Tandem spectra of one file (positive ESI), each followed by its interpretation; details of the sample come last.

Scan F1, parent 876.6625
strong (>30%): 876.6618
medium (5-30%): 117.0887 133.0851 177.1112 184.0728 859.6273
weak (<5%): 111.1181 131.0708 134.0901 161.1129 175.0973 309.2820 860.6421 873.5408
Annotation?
C44H94NO15+; most likely C44H90O15 as [M+NH4]+. No structure assigned. Likely class: Organooxygen compounds. Retention time: 8.7 min.
Peak formulas, by exact mass: 131.0708 C6H11O3+ | 133.0851 C6H13O3+ | 175.0973 C8H15O4+ | 184.0728 C9H12O4+• | 876.6618 precursor
Candidates for C44H90O15 [M+NH4]+, with the chance of each: 48% CCCCCCCCCCCCCCCCOCCOCCOCCOCCOCCOCCOCCOCCOCCOCCOCCOCCOCCOCCO | 52% not listed

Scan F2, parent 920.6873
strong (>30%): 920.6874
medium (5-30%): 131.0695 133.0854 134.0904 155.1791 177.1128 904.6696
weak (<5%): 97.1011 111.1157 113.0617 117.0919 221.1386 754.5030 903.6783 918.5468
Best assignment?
Tentatively CCCCCCCCCCCCCCCCOCCOCCOCCOCCOCCOCCOCCOCCOCCOCCOCCOCCOCCOCCOCCO or a related isomer (C46H94O16, [M+NH4]+). Retention time: 8.7 min.
Peak formulas, by exact mass: 97.1011 C7H13+ | 111.1157 C8H15+ | 117.0919 C6H13O2+ | 131.0695 C6H11O3+ | 133.0854 C6H13O3+ | 155.1791 C11H23+ | 221.1386 C10H21O5+ | 920.6874 precursor
Candidates for C46H94O16 [M+NH4]+, with the chance of each: 51% CCCCCCCCCCCCCCCCOCCOCCOCCOCCOCCOCCOCCOCCOCCOCCOCCOCCOCCOCCOCCO | 49% not listed

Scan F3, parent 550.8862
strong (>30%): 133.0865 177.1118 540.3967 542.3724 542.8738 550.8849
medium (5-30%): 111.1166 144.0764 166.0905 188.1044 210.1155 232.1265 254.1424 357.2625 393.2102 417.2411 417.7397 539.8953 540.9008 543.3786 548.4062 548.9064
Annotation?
Low-mass fragments fit 133.0865 C6H13O3+, 111.1166 C8H15+. No formula scored well. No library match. Retention time: 8.7 min.

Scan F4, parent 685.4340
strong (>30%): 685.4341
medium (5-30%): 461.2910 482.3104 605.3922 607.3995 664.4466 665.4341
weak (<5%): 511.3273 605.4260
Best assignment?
Best ion formula, uncertain: C42H63NaO4P+. Another ion of the same compound would help confirm this. Retention time: 11.3 min.

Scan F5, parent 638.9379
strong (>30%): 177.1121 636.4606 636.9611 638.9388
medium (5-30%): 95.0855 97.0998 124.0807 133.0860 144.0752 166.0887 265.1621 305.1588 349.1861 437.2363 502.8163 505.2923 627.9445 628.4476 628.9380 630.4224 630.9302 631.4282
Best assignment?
Low-mass fragments fit 95.0855 C7H11+. No formula scored well. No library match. Retention time: 8.5 min.

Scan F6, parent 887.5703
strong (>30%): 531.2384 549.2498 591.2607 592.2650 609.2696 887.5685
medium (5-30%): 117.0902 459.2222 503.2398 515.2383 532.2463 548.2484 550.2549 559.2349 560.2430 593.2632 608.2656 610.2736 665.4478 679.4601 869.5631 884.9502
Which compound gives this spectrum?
Best ion formula, uncertain: C55H75N4O6+. Likely class: Tetrapyrroles and derivatives. A better scan would help confirm this. Retention time: 11.4 min.
Peak formulas, by exact mass: 117.0902 C6H13O2+ | 459.2222 C23H31N4O6+ | 503.2398 C31H35O6+ | 515.2383 C30H33N3O5+• | 531.2384 C33H31N4O3+ | 549.2498 C33H33N4O4+ | 559.2349 C34H31N4O4+ | 560.2430 C36H34NO5+ | 591.2607 C35H35N4O5+ | 608.2656 C35H36N4O6+• | 609.2696 C35H37N4O6+ | 869.5631 C55H73N4O5+ | 887.5685 precursor
Candidates for C55H74N4O6 [M+H]+, with the chance of each: 13% Bacteriochlorophyll B, CC=C1c2cc3[nH]c4c(c3C)C(=O)C(C(=O)OC)c4c3nc(cc4[nH]c(cc(n2)C1C)c(C(C)=O)c4C)C(C)C3CCC(=O)OCC=C(C)CCCC(C)CCCC(C)CCCC(C)C | 4% C=Cc1c(=CO)c2cc3nc(c4c5nc(cc6[nH]c(cc1[nH]2)c(C)c6CC)=C(C)C5=C(O)C4C(=O)OC)C(CCC(=O)OCC=C(C)CCCC(C)CCCC(C)CCCC(C)C)C3C | 3% C=Cc1c2[nH]c(c1C)C=C1NC(=C3c4[nH]c(c(C)c4C(=O)C3C(=O)OC)C=c3[nH]c(c(C=O)c3CC)=C2)C(CCC(=O)OCC=C(C)CCCC(C)CCCC(C)CCCC(C)C)C1C | 80% not listed

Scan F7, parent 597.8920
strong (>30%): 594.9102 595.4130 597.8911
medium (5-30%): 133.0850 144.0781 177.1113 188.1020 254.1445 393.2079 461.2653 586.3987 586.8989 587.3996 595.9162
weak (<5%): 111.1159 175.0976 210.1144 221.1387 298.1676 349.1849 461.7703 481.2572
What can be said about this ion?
Low-mass fragments fit 111.1159 C8H15+. No formula scored well. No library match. Retention time: 8.6 min.

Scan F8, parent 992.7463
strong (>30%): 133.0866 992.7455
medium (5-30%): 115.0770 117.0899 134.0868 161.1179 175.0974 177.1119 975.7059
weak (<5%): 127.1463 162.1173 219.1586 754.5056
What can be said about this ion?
C50H106NO17+; most likely C50H102O17 as [M+NH4]+. No structure assigned. A better scan would help confirm this. Retention time: 9.7 min.
Peak formulas, by exact mass: 117.0899 C6H13O2+ | 133.0866 C6H13O3+ | 161.1179 C8H17O3+ | 175.0974 C8H15O4+ | 219.1586 C11H23O4+ | 992.7455 precursor
Candidates for C50H102O17 [M+NH4]+, with the chance of each: 21% CCCCCCCCCCCCCCCCCCOCCOCCOCCOCCOCCOCCOCCOCCOCCOCCOCCOCCOCCOCCOCCOCCO | 3% CC(C)CCCCCCCCCCCCCCCOCCOCCOCCOCCOCCOCCOCCOCCOCCOCCOCCOCCOCCOCCOCCOCCO | 76% not listed

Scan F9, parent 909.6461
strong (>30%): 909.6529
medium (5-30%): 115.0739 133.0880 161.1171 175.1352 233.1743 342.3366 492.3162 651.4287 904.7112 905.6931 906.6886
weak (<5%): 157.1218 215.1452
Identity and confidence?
Best ion formula, uncertain: C46H94NaO15+. Another ion of the same compound would help confirm this. Retention time: 9.8 min.

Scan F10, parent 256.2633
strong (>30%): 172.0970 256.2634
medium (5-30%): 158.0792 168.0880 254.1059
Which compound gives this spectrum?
Best ion formula, uncertain: C16H34NO+. Retention time: 9.3 min.

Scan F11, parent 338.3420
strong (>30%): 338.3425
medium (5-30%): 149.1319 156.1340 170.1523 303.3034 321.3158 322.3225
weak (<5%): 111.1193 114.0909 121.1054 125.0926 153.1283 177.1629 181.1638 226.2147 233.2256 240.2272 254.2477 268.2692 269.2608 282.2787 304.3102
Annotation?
A weak lead: FA 22:1 amide, C22H43NO, [M+H]+. Retention time: 10.1 min.
Peak formulas, by exact mass: 114.0909 C6H12NO+ | 149.1319 C11H17+ | 153.1283 C10H17O+ | 177.1629 C13H21+ | 254.2477 C16H32NO+ | 282.2787 C18H36NO+ | 303.3034 C22H39+ | 321.3158 C22H41O+ | 338.3425 precursor

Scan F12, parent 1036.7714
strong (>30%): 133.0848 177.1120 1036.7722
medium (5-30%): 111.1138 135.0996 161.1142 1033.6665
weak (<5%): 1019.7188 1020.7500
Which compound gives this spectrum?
C52H110NO18+; most likely C52H106O18 as [M+NH4]+. No structure assigned. Retention time: 9.7 min.
Peak formulas, by exact mass: 133.0848 C6H13O3+ | 1036.7722 precursor
Candidates for C52H106O18 [M+NH4]+, with the chance of each: 48% CCCCCCCCCCCCCCCCCCOCCOCCOCCOCCOCCOCCOCCOCCOCCOCCOCCOCCOCCOCCOCCOCCOCCO | 52% not listed

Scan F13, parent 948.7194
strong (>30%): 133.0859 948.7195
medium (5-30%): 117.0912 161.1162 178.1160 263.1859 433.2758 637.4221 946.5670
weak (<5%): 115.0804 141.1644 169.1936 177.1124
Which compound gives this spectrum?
Tentatively CCCCCCCCCCCCCCCCCCOCCOCCOCCOCCOCCOCCOCCOCCOCCOCCOCCOCCOCCOCCOCCO or a related isomer (C48H98O16, [M+NH4]+). Likely class: Organooxygen compounds. A better scan would help confirm this. Retention time: 9.7 min.
Peak formulas, by exact mass: 117.0912 C6H13O2+ | 133.0859 C6H13O3+ | 141.1644 C10H21+ | 161.1162 C8H17O3+ | 263.1859 C13H27O5+ | 948.7195 precursor
Candidates for C48H98O16 [M+NH4]+, with the chance of each: 56% CCCCCCCCCCCCCCCCCCOCCOCCOCCOCCOCCOCCOCCOCCOCCOCCOCCOCCOCCOCCOCCO | 44% not listed

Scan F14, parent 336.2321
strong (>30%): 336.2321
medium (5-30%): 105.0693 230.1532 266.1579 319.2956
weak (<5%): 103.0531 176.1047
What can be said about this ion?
Best ion formula, uncertain: C23H30NO+. Retention time: 9.5 min.
Peak formulas, by exact mass: 103.0531 C8H7+ | 105.0693 C8H9+ | 230.1532 C15H20NO+ | 336.2321 precursor

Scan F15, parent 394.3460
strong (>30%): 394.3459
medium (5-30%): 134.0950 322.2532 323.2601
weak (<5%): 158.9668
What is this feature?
C28H44N+; most likely C28H43N as [M+H]+. No structure assigned. Likely class: Benzene and substituted derivatives. Retention time: 11.0 min.
Peak formulas, by exact mass: 322.2532 C23H32N+ | 323.2601 C23H33N+• | 394.3459 precursor
Candidates for C28H43N [M+H]+, with the chance of each: 30% DODPA, CC(C)(C)CC(C)(C)c1ccc(Nc2ccc(C(C)(C)CC(C)(C)C)cc2)cc1 | 15% CCCCCC(C)(C)c1ccc(Nc2ccc(C(C)(C)CCCCC)cc2)cc1 | 5% CCC(C)(C)C(C)(C)c1ccc(Nc2ccc(C(C)(C)C(C)(C)CC)cc2)cc1 | 3% CCCC(C)C(C)(C)c1ccc(Nc2ccc(C(C)(C)C(C)CCC)cc2)cc1 | 47% not listed

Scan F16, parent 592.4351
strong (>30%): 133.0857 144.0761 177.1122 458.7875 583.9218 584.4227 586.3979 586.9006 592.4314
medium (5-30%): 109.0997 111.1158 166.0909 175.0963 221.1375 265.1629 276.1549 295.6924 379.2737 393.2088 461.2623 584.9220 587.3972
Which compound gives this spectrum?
Low-mass fragments fit 144.0761 C5H10N3O2+, 111.1158 C8H15+. No formula scored well. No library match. Retention time: 8.6 min.

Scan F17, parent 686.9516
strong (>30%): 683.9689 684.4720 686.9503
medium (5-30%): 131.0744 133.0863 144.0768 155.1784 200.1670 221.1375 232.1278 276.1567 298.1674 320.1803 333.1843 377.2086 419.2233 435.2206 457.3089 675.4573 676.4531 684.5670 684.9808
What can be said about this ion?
Low-mass fragments fit 155.1784 C11H23+, 133.0863 C6H13O3+. No formula scored well. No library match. Retention time: 9.3 min.

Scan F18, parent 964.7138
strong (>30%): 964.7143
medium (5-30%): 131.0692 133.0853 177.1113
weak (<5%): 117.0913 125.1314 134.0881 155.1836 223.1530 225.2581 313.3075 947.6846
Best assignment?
C48H102NO17+; most likely C48H98O17 as [M+NH4]+. No structure assigned. Retention time: 8.6 min.
Peak formulas, by exact mass: 117.0913 C6H13O2+ | 125.1314 C9H17+ | 131.0692 C6H11O3+ | 133.0853 C6H13O3+ | 223.1530 C10H23O5+ | 225.2581 C16H33+ | 947.6846 C48H99O17+ | 964.7143 precursor
Candidates for C48H98O17 [M+NH4]+, with the chance of each: 47% CCCCCCCCCCCCCCCCOCCOCCOCCOCCOCCOCCOCCOCCOCCOCCOCCOCCOCCOCCOCCOCCO | 53% not listed

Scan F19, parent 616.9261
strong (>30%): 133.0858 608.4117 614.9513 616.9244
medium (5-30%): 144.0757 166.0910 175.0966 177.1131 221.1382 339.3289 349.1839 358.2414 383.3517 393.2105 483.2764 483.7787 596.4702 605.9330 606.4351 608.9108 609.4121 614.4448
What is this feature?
Low-mass fragments fit 144.0757 C5H10N3O2+. No formula scored well. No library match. Retention time: 8.6 min.

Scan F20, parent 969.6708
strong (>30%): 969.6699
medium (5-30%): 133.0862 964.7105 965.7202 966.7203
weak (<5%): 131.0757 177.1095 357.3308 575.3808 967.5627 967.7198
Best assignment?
Best ion formula, uncertain: C48H98NaO17+. Another ion of the same compound would help confirm this. Retention time: 8.6 min.

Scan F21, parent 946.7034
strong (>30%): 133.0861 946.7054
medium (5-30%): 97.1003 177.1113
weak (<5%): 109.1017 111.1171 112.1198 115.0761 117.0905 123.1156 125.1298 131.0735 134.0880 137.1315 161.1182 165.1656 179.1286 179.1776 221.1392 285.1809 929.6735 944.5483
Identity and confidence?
Neutral losses: NH3 to 929.6735. Low-mass fragments fit 115.0761 C6H11O2+, 111.1171 C8H15+, 109.1017 C8H13+, 97.1003 C7H13+. No formula scored well. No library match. Retention time: 8.8 min.

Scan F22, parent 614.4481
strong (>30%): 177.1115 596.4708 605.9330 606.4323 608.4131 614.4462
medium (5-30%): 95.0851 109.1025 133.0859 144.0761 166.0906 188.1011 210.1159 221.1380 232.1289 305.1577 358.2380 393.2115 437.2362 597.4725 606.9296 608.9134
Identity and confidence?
Low-mass fragments fit 144.0761 C5H10N3O2+, 95.0851 C7H11+. No formula scored well. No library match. Retention time: 8.6 min.

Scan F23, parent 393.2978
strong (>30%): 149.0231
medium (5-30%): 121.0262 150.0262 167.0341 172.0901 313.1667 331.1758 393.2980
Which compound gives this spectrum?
C22H42NaO4+; most likely C22H42O4 as [M+Na]+. No structure assigned. Retention time: 10.0 min.

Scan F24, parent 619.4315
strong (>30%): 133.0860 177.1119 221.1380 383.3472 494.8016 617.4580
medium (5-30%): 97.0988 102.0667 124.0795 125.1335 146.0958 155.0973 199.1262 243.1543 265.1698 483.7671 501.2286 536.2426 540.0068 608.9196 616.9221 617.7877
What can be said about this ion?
Low-mass fragments fit 146.0958 C10H12N+, 125.1335 C9H17+. No formula scored well. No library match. Retention time: 8.5 min.

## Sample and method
Sample origin: Cyanobacteria
Mass spectrometer: maXis
Title: Cyanobacteria Plate 32 33 34
Repository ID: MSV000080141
